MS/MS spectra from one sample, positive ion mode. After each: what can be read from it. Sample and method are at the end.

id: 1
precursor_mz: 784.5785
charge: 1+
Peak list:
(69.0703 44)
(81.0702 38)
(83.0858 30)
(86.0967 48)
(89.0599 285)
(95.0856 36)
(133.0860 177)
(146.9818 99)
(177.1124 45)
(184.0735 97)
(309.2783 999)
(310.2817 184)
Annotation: Ion C40H82NO13+, likely [M+NH4]+ of C40H78O13; structure open. A better scan would help confirm this. Estimated probability 0.89. Elutes at 317 s.
Ranked candidates for C40H78O13 [M+NH4]+: CCCCCCCCC=CCCCCCCCC(=O)OCCOCCOCCOCCOCCOCCOCCOCCOCCOCCOCCO (in silico) 0.16; none of these 0.84
Annotated peaks: 309.2783: C20H37O2+; 177.1124: C8H17O4+; 133.0860: C6H13O3+; 89.0599: C4H9O2+; 69.0703: C5H9+

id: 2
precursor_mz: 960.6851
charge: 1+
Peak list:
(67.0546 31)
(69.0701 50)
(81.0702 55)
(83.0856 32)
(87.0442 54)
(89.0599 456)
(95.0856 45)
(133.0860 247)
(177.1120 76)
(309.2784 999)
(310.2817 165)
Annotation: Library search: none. No formula scored well. Low-mass fragments fit 89.0599 C4H9O2+, 87.0442 C4H7O2+, 81.0702 C6H9+, 69.0701 C5H9+. Elutes at 313 s.

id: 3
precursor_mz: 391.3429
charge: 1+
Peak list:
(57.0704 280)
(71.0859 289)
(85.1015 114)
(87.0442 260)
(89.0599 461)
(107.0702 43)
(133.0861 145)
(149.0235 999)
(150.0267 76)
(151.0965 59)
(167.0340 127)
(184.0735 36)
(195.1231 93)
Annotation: Ion C22H47O5+, likely [M+H]+ of C22H46O5; structure open. Class: Organooxygen compounds. Estimated probability 0.95. Elutes at 309 s.
Ranked candidates for C22H46O5 [M+H]+: 2-[2-[2-(2-tetradecoxyethoxy)ethoxy]ethoxy]ethanol, CCCCCCCCCCCCCCOCCOCCOCCOCCO 0.46; none of these 0.54
Annotated peaks: 195.1231: C8H19O5+; 151.0965: C6H15O4+; 107.0702: C4H11O3+; 87.0442: C4H7O2+; 85.1015: C6H13+; 71.0859: C5H11+; 57.0704: C4H9+

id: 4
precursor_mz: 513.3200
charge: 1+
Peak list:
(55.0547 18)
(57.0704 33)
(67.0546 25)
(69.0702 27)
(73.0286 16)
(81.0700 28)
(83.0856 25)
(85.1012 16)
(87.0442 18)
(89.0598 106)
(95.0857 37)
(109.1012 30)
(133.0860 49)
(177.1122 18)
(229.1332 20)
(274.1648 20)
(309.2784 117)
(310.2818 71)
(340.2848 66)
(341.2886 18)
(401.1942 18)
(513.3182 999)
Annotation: Ion formula probably C29H46NaO6+. This ion alone may not settle the call. Estimated probability 0.52. Elutes at 310 s.
Annotated peaks: 513.3182: precursor; 401.1942: C21H30NaO6+; 109.1012: C8H13+; 95.0857: C7H11+; 87.0442: C4H7O2+; 85.1012: C6H13+; 83.0856: C6H11+; 81.0700: C6H9+; 73.0286: C3H5O2+; 69.0702: C5H9+; 67.0546: C5H7+; 57.0704: C4H9+; 55.0547: C4H7+

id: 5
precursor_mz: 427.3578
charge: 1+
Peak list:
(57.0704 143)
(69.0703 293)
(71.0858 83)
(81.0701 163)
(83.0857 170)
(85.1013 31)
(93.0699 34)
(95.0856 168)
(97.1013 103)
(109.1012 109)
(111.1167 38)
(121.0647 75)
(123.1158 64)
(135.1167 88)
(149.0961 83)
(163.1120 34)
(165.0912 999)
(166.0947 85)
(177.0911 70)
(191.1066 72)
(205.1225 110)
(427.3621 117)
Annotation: Ion C29H47O2+, likely [M+H]+ of C29H46O2; structure open. Estimated probability 0.71. Elutes at 313 s.
Ranked candidates for C29H46O2 [M+H]+: CC(C)=CCCC(C)=CCCC(C)CCCC1(C)CCc2c(C)c(O)c(C)c(C)c2O1 0.44; none of these 0.56
Annotated peaks: 427.3621: precursor; 205.1225: C13H17O2+; 191.1066: C12H15O2+; 177.0911: C11H13O2+; 165.0912: C10H13O2+; 149.0961: C10H13O+; 135.1167: C10H15+; 121.0647: C8H9O+; 109.1012: C8H13+; 97.1013: C7H13+; 95.0856: C7H11+; 83.0857: C6H11+; 81.0701: C6H9+; 71.0858: C5H11+; 69.0703: C5H9+; 57.0704: C4H9+

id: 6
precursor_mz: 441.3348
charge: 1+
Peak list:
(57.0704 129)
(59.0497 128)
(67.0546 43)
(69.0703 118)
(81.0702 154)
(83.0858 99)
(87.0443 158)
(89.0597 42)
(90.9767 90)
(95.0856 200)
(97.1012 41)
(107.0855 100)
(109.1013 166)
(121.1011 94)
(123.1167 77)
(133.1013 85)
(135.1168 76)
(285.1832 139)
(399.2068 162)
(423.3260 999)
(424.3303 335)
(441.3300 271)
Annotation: Ion C29H45O3+, likely [M+H]+ of C29H44O3; structure open. Estimated probability 0.85. Elutes at 312 s.
Annotated peaks: 423.3260: C29H43O2+ (H2O lost); 285.1832: C19H25O2+; 135.1168: C10H15+; 133.1013: C10H13+; 123.1167: C9H15+; 121.1011: C9H13+; 109.1013: C8H13+; 107.0855: C8H11+; 97.1012: C7H13+; 95.0856: C7H11+; 87.0443: C4H7O2+; 83.0858: C6H11+; 81.0702: C6H9+; 69.0703: C5H9+; 67.0546: C5H7+; 59.0497: C3H7O+; 57.0704: C4H9+

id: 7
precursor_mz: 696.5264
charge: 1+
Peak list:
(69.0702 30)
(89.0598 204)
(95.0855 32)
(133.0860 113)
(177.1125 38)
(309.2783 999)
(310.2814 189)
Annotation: [M+NH4]+ of C36H70O11; a weak lead is CCCCCCCCC=CCCCCCCCC(=O)OCCOCCOCCOCCOCCOCCOCCOCCOCCO or something close to it. Class: Fatty Acyls. Estimated probability 0.65. Elutes at 318 s.
Ranked candidates for C36H70O11 [M+NH4]+: CCCCCCCCC=CCCCCCCCC(=O)OCCOCCOCCOCCOCCOCCOCCOCCOCCO 0.65; none of these 0.35
Annotated peaks: 309.2783: C20H37O2+; 133.0860: C6H13O3+; 89.0598: C4H9O2+

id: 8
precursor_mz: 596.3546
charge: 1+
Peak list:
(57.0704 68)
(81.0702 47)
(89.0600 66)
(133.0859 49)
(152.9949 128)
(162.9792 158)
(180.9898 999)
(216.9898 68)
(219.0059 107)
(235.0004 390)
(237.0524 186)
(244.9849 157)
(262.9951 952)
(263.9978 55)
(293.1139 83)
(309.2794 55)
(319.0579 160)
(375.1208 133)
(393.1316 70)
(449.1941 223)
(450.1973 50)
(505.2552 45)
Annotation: Ion C28H55NO10P+, likely [M+NH4]+ of C28H51O10P; structure open. Estimated probability 0.79. Elutes at 308 s.
Ranked candidates for C28H51O10P [M+NH4]+: CCCCOC(=O)CC(C(=O)OCCCC)P(=O)(OCCCC)C(CC(=O)OCCCC)C(=O)OCCCC (in silico) 0.16; none of these 0.84
Annotated peaks: 319.0579: C12H16O8P+; 309.2794: C20H37O2+; 293.1139: C12H22O6P+; 262.9951: C8H8O8P+; 244.9849: C8H6O7P+; 237.0524: C8H14O6P+; 235.0004: C7H8O7P+; 219.0059: C7H8O6P+; 216.9898: C7H6O6P+; 180.9898: C4H6O6P+; 162.9792: C4H4O5P+; 152.9949: C3H6O5P+; 133.0859: C6H13O3+; 89.0600: C4H9O2+; 81.0702: C6H9+; 57.0704: C4H9+

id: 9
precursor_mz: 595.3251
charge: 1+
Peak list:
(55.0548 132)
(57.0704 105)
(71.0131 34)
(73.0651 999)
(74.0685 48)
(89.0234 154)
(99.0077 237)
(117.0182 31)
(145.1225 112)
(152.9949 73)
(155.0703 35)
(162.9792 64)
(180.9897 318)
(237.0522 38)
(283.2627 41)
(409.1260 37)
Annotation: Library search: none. Candidate ion formulas, none certain: C28H52O11P+ (94% of fragment height). Low-mass fragments fit 99.0077 C4H3O3+, 89.0234 C3H5O3+, 73.0651 C4H9O+, 57.0704 C4H9+, 55.0548 C4H7+. Elutes at 312 s.

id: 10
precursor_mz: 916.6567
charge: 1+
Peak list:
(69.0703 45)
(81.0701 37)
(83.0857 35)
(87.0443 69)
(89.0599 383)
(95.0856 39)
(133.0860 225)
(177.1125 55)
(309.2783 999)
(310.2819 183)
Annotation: [M+NH4]+ of C46H90O16; probably CCCCCCCCC=CCCCCCCCC(=O)OCCOCCOCCOCCOCCOCCOCCOCCOCCOCCOCCOCCOCCOCCO or a near isomer. Estimated probability 0.74. Elutes at 313 s.
Ranked candidates for C46H90O16 [M+NH4]+: CCCCCCCCC=CCCCCCCCC(=O)OCCOCCOCCOCCOCCOCCOCCOCCOCCOCCOCCOCCOCCOCCO 0.74; none of these 0.26
Annotated peaks: 309.2783: C20H37O2+; 177.1125: C8H17O4+; 133.0860: C6H13O3+; 89.0599: C4H9O2+; 87.0443: C4H7O2+; 69.0703: C5H9+

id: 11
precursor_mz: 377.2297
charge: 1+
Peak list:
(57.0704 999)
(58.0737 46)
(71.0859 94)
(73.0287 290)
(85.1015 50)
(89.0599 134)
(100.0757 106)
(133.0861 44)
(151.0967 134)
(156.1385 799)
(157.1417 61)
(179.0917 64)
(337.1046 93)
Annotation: Ion formula probably C22H33O5+. May be an in-source fragment. Estimated probability 0.70. Elutes at 312 s.
Annotated peaks: 179.0917: C7H15O5+; 151.0967: C6H15O4+; 85.1015: C6H13+; 73.0287: C3H5O2+; 71.0859: C5H11+; 57.0704: C4H9+

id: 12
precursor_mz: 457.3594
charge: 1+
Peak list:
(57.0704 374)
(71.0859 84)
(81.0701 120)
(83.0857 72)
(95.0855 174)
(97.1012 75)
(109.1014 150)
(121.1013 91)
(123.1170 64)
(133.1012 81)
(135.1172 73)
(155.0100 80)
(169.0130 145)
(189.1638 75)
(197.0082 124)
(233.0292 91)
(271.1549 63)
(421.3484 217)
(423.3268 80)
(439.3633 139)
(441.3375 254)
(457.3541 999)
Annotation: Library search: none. No formula scored well. Low-mass fragments fit 135.1172 C10H15+, 133.1012 C10H13+, 123.1170 C9H15+, 121.1013 C9H13+, 109.1014 C8H13+, 97.1012 C7H13+, 95.0855 C7H11+, 83.0857 C6H11+, 81.0701 C6H9+, 71.0859 C5H11+, 57.0704 C4H9+. Elutes at 309 s.

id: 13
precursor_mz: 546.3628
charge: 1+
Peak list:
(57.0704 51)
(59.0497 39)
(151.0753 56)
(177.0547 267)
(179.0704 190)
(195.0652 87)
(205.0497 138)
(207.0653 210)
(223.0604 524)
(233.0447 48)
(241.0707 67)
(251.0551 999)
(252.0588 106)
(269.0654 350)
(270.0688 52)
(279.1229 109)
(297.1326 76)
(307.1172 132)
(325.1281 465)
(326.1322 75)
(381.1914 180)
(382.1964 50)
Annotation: Ion C28H52NO9+, likely [M+NH4]+ of C28H48O9; structure open. Estimated probability 0.88. Elutes at 313 s.
Annotated peaks: 297.1326: C15H21O6+; 279.1229: C15H19O5+; 269.0654: C12H13O7+; 251.0551: C12H11O6+; 241.0707: C11H13O6+; 233.0447: C12H9O5+; 223.0604: C11H11O5+; 207.0653: C11H11O4+; 205.0497: C11H9O4+; 195.0652: C10H11O4+; 179.0704: C10H11O3+; 177.0547: C10H9O3+; 151.0753: C9H11O2+; 57.0704: C4H9+

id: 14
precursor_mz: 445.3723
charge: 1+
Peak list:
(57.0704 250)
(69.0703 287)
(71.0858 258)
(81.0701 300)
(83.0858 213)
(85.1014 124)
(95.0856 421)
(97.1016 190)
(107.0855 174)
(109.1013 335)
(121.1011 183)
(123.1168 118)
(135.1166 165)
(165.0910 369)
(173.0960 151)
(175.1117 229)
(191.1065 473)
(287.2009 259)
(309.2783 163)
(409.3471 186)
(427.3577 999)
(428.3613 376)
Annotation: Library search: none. No formula scored well. Low-mass fragments fit 135.1166 C10H15+, 123.1168 C9H15+, 121.1011 C9H13+, 109.1013 C8H13+, 107.0855 C8H11+, 97.1016 C7H13+, 95.0856 C7H11+, 85.1014 C6H13+, 83.0858 C6H11+, 81.0701 C6H9+, 71.0858 C5H11+, 69.0703 C5H9+, 57.0704 C4H9+. Elutes at 317 s.

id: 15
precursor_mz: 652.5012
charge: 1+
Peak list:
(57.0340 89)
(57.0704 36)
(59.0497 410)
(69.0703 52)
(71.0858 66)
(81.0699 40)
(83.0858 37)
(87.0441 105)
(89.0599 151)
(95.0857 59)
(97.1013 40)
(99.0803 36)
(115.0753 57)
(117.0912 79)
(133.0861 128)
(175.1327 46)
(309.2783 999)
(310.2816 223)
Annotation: [M+NH4]+ of C34H66O10; a weak lead is CCCCCCCCC=CCCCCCCCC(=O)OCCOCCOCCOCCOCCOCCOCCOCCO or something close to it. Estimated probability 0.55. Elutes at 320 s.
Ranked candidates for C34H66O10 [M+NH4]+: CCCCCCCCC=CCCCCCCCC(=O)OCCOCCOCCOCCOCCOCCOCCOCCO 0.55; none of these 0.45
Annotated peaks: 309.2783: C20H37O2+; 175.1327: C9H19O3+; 117.0912: C6H13O2+; 115.0753: C6H11O2+; 95.0857: C7H11+; 87.0441: C4H7O2+; 81.0699: C6H9+; 71.0858: C5H11+; 69.0703: C5H9+; 59.0497: C3H7O+; 57.0340: C3H5O+

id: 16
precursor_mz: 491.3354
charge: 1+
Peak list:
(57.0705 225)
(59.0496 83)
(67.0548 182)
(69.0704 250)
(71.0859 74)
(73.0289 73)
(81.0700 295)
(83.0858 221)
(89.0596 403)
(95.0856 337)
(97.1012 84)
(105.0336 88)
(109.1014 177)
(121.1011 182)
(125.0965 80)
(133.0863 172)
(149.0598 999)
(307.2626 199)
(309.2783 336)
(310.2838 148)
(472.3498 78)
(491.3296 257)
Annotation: Ion formula probably C29H47O6+. A better scan would help confirm this. Estimated probability 0.84. Elutes at 310 s.
Ranked candidates for C29H46O6 [M+H]+: CCCCCCC(O)CC=CCCCCCCCC(=O)OCCOCCOC(=O)c1ccccc1 (in silico) 0.11; none of these 0.89
Annotated peaks: 309.2783: C20H37O2+; 307.2626: C20H35O2+; 149.0598: C9H9O2+; 125.0965: C8H13O+; 121.1011: C9H13+; 109.1014: C8H13+; 105.0336: C7H5O+; 97.1012: C7H13+; 95.0856: C7H11+; 83.0858: C6H11+; 81.0700: C6H9+; 73.0289: C3H5O2+; 71.0859: C5H11+; 69.0704: C5H9+; 67.0548: C5H7+; 59.0496: C3H7O+; 57.0705: C4H9+

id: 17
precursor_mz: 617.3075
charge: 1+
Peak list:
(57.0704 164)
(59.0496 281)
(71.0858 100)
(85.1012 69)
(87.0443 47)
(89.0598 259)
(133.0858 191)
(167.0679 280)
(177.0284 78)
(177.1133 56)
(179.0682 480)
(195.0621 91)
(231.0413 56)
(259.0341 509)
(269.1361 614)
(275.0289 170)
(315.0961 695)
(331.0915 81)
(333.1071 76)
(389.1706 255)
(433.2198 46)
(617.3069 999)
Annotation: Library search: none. No formula scored well. Low-mass fragments fit 89.0598 C4H9O2+, 87.0443 C4H7O2+, 85.1012 C6H13+, 71.0858 C5H11+, 59.0496 C3H7O+, 57.0704 C4H9+. Elutes at 312 s.

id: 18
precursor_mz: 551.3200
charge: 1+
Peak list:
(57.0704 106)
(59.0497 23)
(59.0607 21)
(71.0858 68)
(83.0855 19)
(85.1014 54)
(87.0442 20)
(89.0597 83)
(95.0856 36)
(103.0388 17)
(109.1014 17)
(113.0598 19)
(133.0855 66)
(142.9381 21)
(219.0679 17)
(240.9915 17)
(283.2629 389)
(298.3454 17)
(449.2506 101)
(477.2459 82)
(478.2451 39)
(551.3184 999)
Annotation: Ion C28H48NaO9+, likely [M+Na]+ of C28H48O9; structure open. Estimated probability 0.73. Elutes at 313 s.
Annotated peaks: 551.3184: precursor; 477.2459: C24H38NaO8+ (C4H10O lost); 283.2629: C18H35O2+; 133.0855: C6H13O3+; 113.0598: C6H9O2+; 109.1014: C8H13+; 103.0388: C4H7O3+; 95.0856: C7H11+; 89.0597: C4H9O2+; 87.0442: C4H7O2+; 85.1014: C6H13+; 83.0855: C6H11+; 71.0858: C5H11+; 59.0497: C3H7O+; 57.0704: C4H9+

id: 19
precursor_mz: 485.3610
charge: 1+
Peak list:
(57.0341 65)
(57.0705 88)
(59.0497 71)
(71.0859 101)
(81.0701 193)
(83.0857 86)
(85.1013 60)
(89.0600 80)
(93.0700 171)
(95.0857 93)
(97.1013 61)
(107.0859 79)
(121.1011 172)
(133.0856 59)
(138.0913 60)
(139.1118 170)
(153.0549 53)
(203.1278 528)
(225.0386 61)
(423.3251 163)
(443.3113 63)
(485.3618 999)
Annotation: Ion formula probably C31H49O4+. A better scan would help confirm this. Estimated probability 0.70. Elutes at 313 s.
Annotated peaks: 485.3618: precursor; 423.3251: C29H43O2+ (C2H6O2 lost); 203.1278: C10H19O4+; 153.0549: C8H9O3+; 139.1118: C9H15O+; 121.1011: C9H13+; 107.0859: C8H11+; 97.1013: C7H13+; 95.0857: C7H11+; 93.0700: C7H9+; 85.1013: C6H13+; 83.0857: C6H11+; 81.0701: C6H9+; 71.0859: C5H11+; 59.0497: C3H7O+; 57.0705: C4H9+; 57.0341: C3H5O+

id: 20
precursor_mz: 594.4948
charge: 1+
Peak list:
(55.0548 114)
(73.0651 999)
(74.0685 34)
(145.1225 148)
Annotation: Ion formula probably C32H68NO8+. Estimated probability 0.52. Elutes at 314 s.
Ranked candidates for C32H64O8 [M+NH4]+: 1,6,11,16,21,26,31,36-octaoxacyclotetracontane, C1CCOCCCCOCCCCOCCCCOCCCCOCCCCOCCCCOCCCCOC1 0.32; none of these 0.68
Annotated peaks: 145.1225: C8H17O2+; 73.0651: C4H9O+; 55.0548: C4H7+

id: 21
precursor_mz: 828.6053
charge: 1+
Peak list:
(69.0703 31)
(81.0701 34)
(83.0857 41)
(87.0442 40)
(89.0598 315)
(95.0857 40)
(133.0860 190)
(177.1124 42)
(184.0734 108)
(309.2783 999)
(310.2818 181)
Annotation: [M+NH4]+ of C42H82O14; a weak lead is CCCCCCCCC=CCCCCCCCC(=O)OCCOCCOCCOCCOCCOCCOCCOCCOCCOCCOCCOCCO or something close to it. Estimated probability 0.69. Elutes at 316 s.
Ranked candidates for C42H82O14 [M+NH4]+: CCCCCCCCC=CCCCCCCCC(=O)OCCOCCOCCOCCOCCOCCOCCOCCOCCOCCOCCOCCO 0.69; none of these 0.31
Annotated peaks: 309.2783: C20H37O2+; 184.0734: C9H12O4+•; 177.1124: C8H17O4+; 133.0860: C6H13O3+; 89.0598: C4H9O2+; 83.0857: C6H11+

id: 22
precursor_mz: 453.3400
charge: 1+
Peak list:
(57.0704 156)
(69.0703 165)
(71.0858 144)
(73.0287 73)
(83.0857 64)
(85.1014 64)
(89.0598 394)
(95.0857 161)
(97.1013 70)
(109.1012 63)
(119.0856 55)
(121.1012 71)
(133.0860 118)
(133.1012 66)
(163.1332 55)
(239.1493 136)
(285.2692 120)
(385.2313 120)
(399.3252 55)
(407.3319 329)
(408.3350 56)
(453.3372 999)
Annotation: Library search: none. No formula scored well. Low-mass fragments fit 163.1332 C8H19O3+, 133.1012 C10H13+, 121.1012 C9H13+, 119.0856 C9H11+, 109.1012 C8H13+, 97.1013 C7H13+, 95.0857 C7H11+, 89.0598 C4H9O2+, 85.1014 C6H13+, 83.0857 C6H11+, 73.0287 C3H5O2+, 71.0858 C5H11+, 69.0703 C5H9+, 57.0704 C4H9+. Elutes at 318 s.

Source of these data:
Organism or sample type: Homo sapiens
Acquired on: Q Exactive
Method: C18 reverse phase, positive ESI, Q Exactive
Extract: ethanol-water (9:1)
Material: feces
Time: day 9
